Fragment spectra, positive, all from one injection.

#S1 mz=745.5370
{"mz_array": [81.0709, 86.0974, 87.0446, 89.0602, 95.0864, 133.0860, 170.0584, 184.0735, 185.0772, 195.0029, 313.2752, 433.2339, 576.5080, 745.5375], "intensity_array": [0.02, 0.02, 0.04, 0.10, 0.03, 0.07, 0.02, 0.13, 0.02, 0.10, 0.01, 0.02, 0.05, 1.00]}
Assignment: Fragments with one fitting formula: 89.0602 C4H9O2+, 87.0446 C4H7O2+. Possible markers: 89.0602 (polyethylene glycol unit). Eluted at 13.1 min.

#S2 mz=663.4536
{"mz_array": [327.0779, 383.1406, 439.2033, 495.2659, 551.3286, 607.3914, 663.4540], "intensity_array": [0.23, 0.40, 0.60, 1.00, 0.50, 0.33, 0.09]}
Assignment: Composition C42H64O4P+; not identified further. Eluted at 13.0 min.

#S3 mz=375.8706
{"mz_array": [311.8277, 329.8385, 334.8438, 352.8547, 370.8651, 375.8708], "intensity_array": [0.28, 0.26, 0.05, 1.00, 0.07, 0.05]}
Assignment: Reads as inorganic or metal-containing ion. Eluted at 13.3 min.

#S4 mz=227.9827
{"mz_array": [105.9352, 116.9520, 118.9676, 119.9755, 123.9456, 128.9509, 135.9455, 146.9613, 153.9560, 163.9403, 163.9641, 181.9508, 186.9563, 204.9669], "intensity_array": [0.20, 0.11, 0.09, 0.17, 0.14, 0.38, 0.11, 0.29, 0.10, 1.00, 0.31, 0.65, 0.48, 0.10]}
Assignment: Reads as inorganic or metal-containing ion. Eluted at 13.3 min.

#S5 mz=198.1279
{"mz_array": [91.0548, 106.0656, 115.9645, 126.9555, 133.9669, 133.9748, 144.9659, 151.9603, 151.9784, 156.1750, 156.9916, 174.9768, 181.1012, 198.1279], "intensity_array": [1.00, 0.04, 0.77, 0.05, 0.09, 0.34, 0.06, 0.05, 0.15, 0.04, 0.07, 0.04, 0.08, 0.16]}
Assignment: Composition C14H16N+; not identified further. Much of the strong signal is not assigned to this ion. Eluted at 13.1 min.

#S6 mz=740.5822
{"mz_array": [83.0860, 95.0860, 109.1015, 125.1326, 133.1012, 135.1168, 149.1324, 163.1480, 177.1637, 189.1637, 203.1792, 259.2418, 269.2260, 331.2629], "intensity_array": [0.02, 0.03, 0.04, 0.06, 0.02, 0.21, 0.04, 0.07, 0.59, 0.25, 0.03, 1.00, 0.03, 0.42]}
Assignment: Likely formula C46H74O6 ([M+NH4]+, ion C46H78NO6+). Eluted at 12.9 min.

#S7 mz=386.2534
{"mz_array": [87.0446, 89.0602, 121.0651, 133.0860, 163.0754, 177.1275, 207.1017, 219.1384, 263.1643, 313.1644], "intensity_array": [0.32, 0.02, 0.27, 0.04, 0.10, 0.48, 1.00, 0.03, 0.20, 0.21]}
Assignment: [M+NH4]+ of C20H32O6, probably Cc1cc(CCC(=O)OCCOCCOCCO)cc(C(C)(C)C)c1O. Class: Benzene and substituted derivatives. Eluted at 12.8 min.
Ranked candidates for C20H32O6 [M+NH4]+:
  Cc1cc(CCC(=O)OCCOCCOCCO)cc(C(C)(C)C)c1O 80%
  none of these 20%

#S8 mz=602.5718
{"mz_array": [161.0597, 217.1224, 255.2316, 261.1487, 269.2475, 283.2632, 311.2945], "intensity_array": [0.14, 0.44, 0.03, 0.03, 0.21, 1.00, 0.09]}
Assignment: Ion formula probably C36H76NO5+. Eluted at 12.7 min.

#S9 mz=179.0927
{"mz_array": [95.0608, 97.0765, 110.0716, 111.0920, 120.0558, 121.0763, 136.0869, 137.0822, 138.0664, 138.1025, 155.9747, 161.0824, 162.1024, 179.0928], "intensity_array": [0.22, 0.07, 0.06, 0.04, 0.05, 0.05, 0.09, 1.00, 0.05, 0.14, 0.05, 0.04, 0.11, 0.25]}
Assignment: Precursor loses C2H2O to 137.0822. Likely formula C8H10N4O ([M+H]+, ion C8H11N4O+). Eluted at 12.7 min.

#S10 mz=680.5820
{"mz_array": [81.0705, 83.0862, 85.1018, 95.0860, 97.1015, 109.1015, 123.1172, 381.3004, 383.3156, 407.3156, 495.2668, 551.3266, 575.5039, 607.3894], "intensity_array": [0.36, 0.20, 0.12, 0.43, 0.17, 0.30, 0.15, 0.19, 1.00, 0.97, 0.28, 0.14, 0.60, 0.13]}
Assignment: Composition C41H78NO6+; not identified further. Eluted at 12.8 min.

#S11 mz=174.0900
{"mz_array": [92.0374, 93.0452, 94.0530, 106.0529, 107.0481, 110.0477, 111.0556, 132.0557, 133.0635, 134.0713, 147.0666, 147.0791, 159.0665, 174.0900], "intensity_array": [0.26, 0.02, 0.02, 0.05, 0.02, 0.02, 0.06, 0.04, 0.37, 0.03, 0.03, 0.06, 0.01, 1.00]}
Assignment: Precursor loses HCN to 147.0791. Fragments with one fitting formula: 132.0557 C7H6N3+. Eluted at 13.0 min.

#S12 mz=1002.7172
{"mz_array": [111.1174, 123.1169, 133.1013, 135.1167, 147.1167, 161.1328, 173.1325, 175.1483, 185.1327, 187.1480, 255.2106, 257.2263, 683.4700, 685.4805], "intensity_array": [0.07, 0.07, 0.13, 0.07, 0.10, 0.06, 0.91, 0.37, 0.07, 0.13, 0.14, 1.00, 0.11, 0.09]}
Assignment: Ion formula probably C65H96NO7+. Eluted at 13.0 min.
